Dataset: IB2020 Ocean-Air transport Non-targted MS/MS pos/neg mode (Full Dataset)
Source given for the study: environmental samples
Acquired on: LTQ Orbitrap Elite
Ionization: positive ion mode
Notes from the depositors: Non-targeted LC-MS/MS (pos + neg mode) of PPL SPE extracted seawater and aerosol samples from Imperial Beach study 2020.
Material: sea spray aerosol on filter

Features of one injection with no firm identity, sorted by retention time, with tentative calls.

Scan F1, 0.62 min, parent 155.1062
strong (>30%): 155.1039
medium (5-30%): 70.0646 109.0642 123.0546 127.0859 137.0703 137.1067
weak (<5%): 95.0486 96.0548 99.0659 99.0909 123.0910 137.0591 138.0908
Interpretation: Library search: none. Formula: undetermined. Losses from the precursor: C2H6O to 109.0642. Low-mass fragments fit 127.0859 C6H11N2O+, 123.0910 C7H11N2+, 109.0642 C7H9O+, 99.0909 C5H11N2+, 95.0486 C6H7O+.

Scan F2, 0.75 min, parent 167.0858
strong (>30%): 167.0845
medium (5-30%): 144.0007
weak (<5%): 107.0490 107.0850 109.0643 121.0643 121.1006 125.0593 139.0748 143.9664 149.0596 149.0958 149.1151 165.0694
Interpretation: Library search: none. Formula: undetermined. Low-mass fragments fit 165.0694 C13H9+.

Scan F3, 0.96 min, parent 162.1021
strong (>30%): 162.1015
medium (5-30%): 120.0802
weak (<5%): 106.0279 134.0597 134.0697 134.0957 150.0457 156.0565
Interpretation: Best ion formula, uncertain: C9H12N3+.
